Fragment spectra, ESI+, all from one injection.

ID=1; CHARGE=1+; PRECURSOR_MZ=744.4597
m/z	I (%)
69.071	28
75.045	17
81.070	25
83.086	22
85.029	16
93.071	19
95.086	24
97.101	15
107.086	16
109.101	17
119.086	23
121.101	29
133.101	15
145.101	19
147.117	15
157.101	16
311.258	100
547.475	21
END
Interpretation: Fragments with one fitting formula: 147.117 C11H15+, 145.101 C11H13+, 133.101 C10H13+, 121.101 C9H13+, 119.086 C9H11+, 109.101 C8H13+, 107.086 C8H11+, 97.101 C7H13+, 95.086 C7H11+, 93.071 C7H9+, 85.029 C4H5O2+, 83.086 C6H11+, 81.070 C6H9+, 75.045 C3H7O2+, 69.071 C5H9+. Formula: undetermined. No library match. Elutes at 12.3 min.

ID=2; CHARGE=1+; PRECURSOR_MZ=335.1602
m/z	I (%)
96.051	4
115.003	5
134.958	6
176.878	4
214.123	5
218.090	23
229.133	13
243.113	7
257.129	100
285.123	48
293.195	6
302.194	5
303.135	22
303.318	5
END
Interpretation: Likely formula C17H22N2O5 ([M+H]+, ion C17H23N2O5+). Elutes at 6.8 min.
Peak assignments: m/z 115.003 C4H3O4+; m/z 214.123 C14H16NO+; m/z 243.113 C14H15N2O2+ (C3H8O3 lost); m/z 257.129 C15H17N2O2+ (C2H6O3 lost); m/z 303.135 C16H19N2O4+ (CH4O lost)

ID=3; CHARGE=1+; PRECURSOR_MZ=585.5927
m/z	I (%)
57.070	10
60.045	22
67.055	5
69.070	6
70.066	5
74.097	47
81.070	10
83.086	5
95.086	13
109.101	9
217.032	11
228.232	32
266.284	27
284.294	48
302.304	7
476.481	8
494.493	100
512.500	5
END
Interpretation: Tentative composition C36H77N2O3+. Elutes at 14.5 min.

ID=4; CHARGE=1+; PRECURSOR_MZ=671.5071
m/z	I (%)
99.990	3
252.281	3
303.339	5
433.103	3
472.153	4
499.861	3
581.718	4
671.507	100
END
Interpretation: Composition C36H72NaO9+; not identified further. Another ion of the same compound would help confirm this. Elutes at 12.7 min.

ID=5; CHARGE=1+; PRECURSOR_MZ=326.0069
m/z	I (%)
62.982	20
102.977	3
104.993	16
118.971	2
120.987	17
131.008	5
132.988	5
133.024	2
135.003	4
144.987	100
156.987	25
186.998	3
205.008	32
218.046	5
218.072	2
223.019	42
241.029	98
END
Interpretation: Tentative composition C14H13ClNO2S2+. Elutes at 1.0 min.
Peak assignments: m/z 120.987 C4H6ClS+; m/z 132.988 C5H6ClS+; m/z 135.003 C5H8ClS+; m/z 144.987 C6H6ClS+; m/z 156.987 C7H6ClS+; m/z 205.008 C8H10ClO2S+; m/z 241.029 C14H8ClNO+•

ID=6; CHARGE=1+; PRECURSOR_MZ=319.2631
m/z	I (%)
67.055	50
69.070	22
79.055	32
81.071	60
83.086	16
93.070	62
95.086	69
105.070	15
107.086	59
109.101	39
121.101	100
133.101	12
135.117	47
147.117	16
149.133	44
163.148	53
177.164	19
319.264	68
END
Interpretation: A weak lead: FA 20:3;O methyl ester, C21H36O3, [M+H-H2O]+. Elutes at 13.1 min.
Peak assignments: m/z 67.055 C5H7+; m/z 69.070 C5H9+; m/z 79.055 C6H7+; m/z 81.071 C6H9+; m/z 83.086 C6H11+; m/z 93.070 C7H9+; m/z 95.086 C7H11+; m/z 105.070 C8H9+; m/z 107.086 C8H11+; m/z 109.101 C8H13+; m/z 121.101 C9H13+; m/z 133.101 C10H13+; m/z 135.117 C10H15+; m/z 147.117 C11H15+; m/z 149.133 C11H17+; m/z 163.148 C12H19+; m/z 177.164 C13H21+; m/z 319.264 precursor

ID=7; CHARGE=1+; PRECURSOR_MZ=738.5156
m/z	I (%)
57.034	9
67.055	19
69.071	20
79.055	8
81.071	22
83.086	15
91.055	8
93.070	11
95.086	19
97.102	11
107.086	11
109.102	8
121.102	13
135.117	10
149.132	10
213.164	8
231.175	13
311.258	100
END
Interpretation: Tentative composition C41H72NO10+. Elutes at 13.5 min.
Peak assignments: m/z 57.034 C3H5O+; m/z 67.055 C5H7+; m/z 69.071 C5H9+; m/z 79.055 C6H7+; m/z 81.071 C6H9+; m/z 83.086 C6H11+; m/z 91.055 C7H7+; m/z 93.070 C7H9+; m/z 95.086 C7H11+; m/z 97.102 C7H13+; m/z 107.086 C8H11+; m/z 109.102 C8H13+; m/z 121.102 C9H13+; m/z 135.117 C10H15+; m/z 213.164 C16H21+; m/z 231.175 C16H23O+; m/z 311.258 C19H35O3+

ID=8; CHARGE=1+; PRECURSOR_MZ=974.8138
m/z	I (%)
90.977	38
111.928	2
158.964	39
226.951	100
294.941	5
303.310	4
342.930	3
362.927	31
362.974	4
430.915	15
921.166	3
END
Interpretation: Likely salt cluster ion: C14H10O24F6Na13+. Elutes at 0.9 min.

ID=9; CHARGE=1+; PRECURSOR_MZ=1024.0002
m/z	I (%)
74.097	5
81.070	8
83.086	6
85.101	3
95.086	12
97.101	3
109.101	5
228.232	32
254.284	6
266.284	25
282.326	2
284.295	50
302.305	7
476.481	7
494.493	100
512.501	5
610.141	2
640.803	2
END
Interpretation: Tentative composition C64H131N2O6+. Class: Sphingolipids. Another ion of the same compound would help confirm this. Elutes at 14.5 min.
Peak assignments: m/z 74.097 C4H12N+; m/z 81.070 C6H9+; m/z 83.086 C6H11+; m/z 95.086 C7H11+; m/z 109.101 C8H13+; m/z 228.232 C14H30NO+; m/z 254.284 C17H36N+; m/z 266.284 C18H36N+; m/z 284.295 C18H38NO+; m/z 494.493 C32H64NO2+

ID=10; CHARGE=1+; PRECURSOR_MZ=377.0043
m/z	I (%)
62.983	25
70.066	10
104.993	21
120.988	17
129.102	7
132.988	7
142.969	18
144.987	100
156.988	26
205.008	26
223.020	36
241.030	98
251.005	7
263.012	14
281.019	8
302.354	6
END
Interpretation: Fragments with one fitting formula: 129.102 C6H13N2O+, 70.066 C4H8N+. Formula: undetermined. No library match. Elutes at 0.9 min.

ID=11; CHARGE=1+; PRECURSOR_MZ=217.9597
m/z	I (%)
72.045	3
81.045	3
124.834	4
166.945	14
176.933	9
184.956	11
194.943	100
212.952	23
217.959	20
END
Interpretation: Likely inorganic or metal-containing ion. Elutes at 4.3 min.

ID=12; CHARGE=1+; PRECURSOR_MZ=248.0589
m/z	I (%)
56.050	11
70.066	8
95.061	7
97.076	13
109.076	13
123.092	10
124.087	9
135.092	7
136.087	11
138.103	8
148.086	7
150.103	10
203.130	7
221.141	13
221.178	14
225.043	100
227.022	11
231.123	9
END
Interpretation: Fragments with one fitting formula: 136.087 C7H10N3+, 109.076 C6H9N2+, 95.061 C5H7N2+, 70.066 C4H8N+, 56.050 C3H6N+. Formula: undetermined. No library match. Elutes at 0.3 min.

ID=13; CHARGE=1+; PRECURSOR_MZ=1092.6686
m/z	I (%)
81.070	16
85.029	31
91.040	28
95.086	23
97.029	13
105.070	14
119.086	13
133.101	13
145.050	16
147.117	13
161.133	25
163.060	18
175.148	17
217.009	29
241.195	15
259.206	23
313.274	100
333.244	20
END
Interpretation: Fragments with one fitting formula: 161.133 C12H17+, 147.117 C11H15+, 133.101 C10H13+, 119.086 C9H11+, 105.070 C8H9+, 97.029 C5H5O2+, 95.086 C7H11+, 91.040 C3H7O3+, 85.029 C4H5O2+, 81.070 C6H9+. Formula: undetermined. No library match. Elutes at 13.3 min.

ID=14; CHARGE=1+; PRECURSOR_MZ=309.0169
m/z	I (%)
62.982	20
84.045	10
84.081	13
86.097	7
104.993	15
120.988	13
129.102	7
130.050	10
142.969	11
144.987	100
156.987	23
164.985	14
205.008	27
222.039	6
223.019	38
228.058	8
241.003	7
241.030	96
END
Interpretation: Fragments with one fitting formula: 86.097 C5H12N+, 84.081 C5H10N+, 84.045 C4H6NO+. Formula: undetermined. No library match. Elutes at 0.9 min.

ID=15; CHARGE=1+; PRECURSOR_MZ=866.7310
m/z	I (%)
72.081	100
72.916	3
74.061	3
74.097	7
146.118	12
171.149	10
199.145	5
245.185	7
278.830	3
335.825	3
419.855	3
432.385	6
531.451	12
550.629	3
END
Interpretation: Fragments with one fitting formula: 74.097 C4H12N+, 72.081 C4H10N+. Formula: undetermined. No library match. Elutes at 13.2 min.

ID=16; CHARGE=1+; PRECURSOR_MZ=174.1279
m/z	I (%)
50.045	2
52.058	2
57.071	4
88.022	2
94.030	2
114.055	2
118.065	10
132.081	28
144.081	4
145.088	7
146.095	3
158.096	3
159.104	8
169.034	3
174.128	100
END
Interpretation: Likely 2,2,4-Trimethyl-1,2-dihydroquinoline, CC1=CC(C)(C)Nc2ccccc21 or a close isomer (C12H15N, [M+H]+). Class: Quinolines and derivatives. Elutes at 9.1 min.
Possible structures for C12H15N [M+H]+ (probability): 2,2,4-Trimethyl-1,2-dihydroquinoline, CC1=CC(C)(C)Nc2ccccc21: 0.45; not listed: 0.55
Peak assignments: m/z 57.071 C4H9+; m/z 118.065 C8H8N+ (C4H8 lost); m/z 132.081 C9H10N+ (C3H6 lost); m/z 144.081 C10H10N+ (C2H6 lost); m/z 145.088 C10H11N+•; m/z 158.096 C11H12N+ (CH4 lost); m/z 159.104 C11H13N+•; m/z 174.128 precursor

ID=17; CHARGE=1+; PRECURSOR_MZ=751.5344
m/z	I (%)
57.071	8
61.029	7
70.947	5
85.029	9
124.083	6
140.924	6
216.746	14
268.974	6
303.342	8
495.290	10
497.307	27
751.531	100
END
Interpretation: Fragments with one fitting formula: 85.029 C4H5O2+, 61.029 C2H5O2+, 57.071 C4H9+. Formula: undetermined. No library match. Elutes at 13.4 min.

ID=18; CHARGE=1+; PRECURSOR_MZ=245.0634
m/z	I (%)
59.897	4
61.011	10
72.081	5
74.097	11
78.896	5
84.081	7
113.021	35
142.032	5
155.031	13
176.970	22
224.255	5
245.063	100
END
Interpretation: Mass differences fit C5H8O4 to 113.021. Formula: undetermined. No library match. Elutes at 1.2 min.

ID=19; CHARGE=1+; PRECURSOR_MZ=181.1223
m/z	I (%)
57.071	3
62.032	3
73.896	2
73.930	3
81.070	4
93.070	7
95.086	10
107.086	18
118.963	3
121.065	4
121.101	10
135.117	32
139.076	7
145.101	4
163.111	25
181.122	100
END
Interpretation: [M+H]+ of C11H16O2, probably Dihydroactinidiolide, CC1(C)CCCC2(C)OC(=O)C=C12. Class: Benzofurans. Elutes at 9.0 min.
Possible structures for C11H16O2 [M+H]+ (probability): Dihydroactinidiolide, CC1(C)CCCC2(C)OC(=O)C=C12: 0.82; not listed: 0.18
Peak assignments: m/z 57.071 C4H9+; m/z 81.070 C6H9+; m/z 93.070 C7H9+ (C4H8O2 lost); m/z 95.086 C7H11+ (C4H6O2 lost); m/z 107.086 C8H11+ (C3H6O2 lost); m/z 121.065 C8H9O+ (C3H8O lost); m/z 121.101 C9H13+ (C2H4O2 lost); m/z 135.117 C10H15+ (CH2O2 lost); m/z 139.076 C8H11O2+ (C3H6 lost); m/z 145.101 C11H13+ (2 H2O lost); m/z 163.111 C11H15O+ (H2O lost); m/z 181.122 precursor

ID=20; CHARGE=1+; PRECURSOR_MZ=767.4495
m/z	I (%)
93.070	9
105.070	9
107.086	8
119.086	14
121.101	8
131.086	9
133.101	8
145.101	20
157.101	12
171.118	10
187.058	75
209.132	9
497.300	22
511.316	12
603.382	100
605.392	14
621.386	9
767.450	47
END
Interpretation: Likely formula C46H64O8 ([M+Na]+, ion C46H64NaO8+). Class: Prenol lipids. Elutes at 12.3 min.
Peak assignments: m/z 93.070 C7H9+; m/z 105.070 C8H9+; m/z 107.086 C8H11+; m/z 119.086 C9H11+; m/z 121.101 C9H13+; m/z 131.086 C10H11+; m/z 133.101 C10H13+; m/z 145.101 C11H13+; m/z 157.101 C12H13+; m/z 171.118 C13H15+; m/z 187.058 C6H12NaO5+; m/z 603.382 C40H52NaO3+; m/z 767.450 precursor

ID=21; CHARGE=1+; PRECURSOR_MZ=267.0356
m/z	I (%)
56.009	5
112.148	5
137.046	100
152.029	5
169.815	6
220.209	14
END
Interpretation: Fragments with one fitting formula: 137.046 C5H5N4O+. Tentative formulas, best first: C9H15O5S2+ (score 0.19, explains 54%). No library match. Elutes at 1.3 min.

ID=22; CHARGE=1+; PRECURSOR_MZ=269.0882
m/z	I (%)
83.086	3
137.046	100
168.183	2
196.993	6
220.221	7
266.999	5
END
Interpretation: Likely formula C10H12N4O5 ([M+H]+, ion C10H13N4O5+). Elutes at 1.3 min.
Possible structures for C10H12N4O5 [M+H]+ (probability): Inosine, O=c1nc[nH]c2c1ncn2C1OC(CO)C(O)C1O: 0.35; Allopurinol riboside, OCC1OC(n2ncc3c(O)ncnc32)C(O)C1O: 0.09; not listed: 0.56
Peak assignments: m/z 137.046 C5H5N4O+

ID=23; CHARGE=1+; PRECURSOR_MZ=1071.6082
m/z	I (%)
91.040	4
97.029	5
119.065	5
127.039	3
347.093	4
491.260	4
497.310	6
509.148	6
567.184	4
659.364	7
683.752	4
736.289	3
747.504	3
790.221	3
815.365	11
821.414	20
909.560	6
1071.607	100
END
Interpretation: Mass differences fit C6H10O5 to 909.560, C12H20O10 to 747.504. Fragments with one fitting formula: 127.039 C6H7O3+, 97.029 C5H5O2+. Formula: undetermined. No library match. Elutes at 13.1 min.

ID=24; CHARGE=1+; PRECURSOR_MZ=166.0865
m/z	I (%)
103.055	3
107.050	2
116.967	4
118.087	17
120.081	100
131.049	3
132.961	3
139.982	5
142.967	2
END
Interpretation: Likely Phenylalanine, NC(Cc1ccccc1)C(=O)O or a close isomer (C9H11NO2, [M+H]+). Class: Carboxylic acids and derivatives. Elutes at 1.5 min.
Possible structures for C9H11NO2 [M+H]+ (probability): Phenylalanine, NC(Cc1ccccc1)C(=O)O: 0.45; not listed: 0.55
Peak assignments: m/z 120.081 C8H10N+ (CH2O2 lost)

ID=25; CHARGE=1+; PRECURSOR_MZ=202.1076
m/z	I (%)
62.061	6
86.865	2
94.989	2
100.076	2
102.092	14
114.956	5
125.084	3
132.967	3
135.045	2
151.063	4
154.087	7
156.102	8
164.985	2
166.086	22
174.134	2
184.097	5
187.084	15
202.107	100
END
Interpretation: Tentative composition C9H16NO4+. Elutes at 1.2 min.
Possible structures for C9H15NO4 [M+H]+ (probability): CN(C)C1=C(O)C(=O)CC(O)(CO)C1 (in silico): 0.07; CNC1=C(OC)C(=O)CC(O)(CO)C1 (in silico): 0.03; not listed: 0.90
Peak assignments: m/z 62.061 C2H8NO+; m/z 100.076 C5H10NO+; m/z 102.092 C5H12NO+; m/z 135.045 C8H7O2+ (CH9NO2 lost); m/z 151.063 C8H9NO2+•; m/z 154.087 C8H12NO2+ (CH4O2 lost); m/z 156.102 C8H14NO2+ (CH2O2 lost); m/z 166.086 C9H12NO2+ (2 H2O lost); m/z 184.097 C9H14NO3+ (H2O lost); m/z 202.107 precursor

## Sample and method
Source given for the study: Cyanobacteria
Acquired on: Q Exactive HF
Run details: extract: 80% methanol; material: cell pellet; setting: shaking flask culture
Dataset: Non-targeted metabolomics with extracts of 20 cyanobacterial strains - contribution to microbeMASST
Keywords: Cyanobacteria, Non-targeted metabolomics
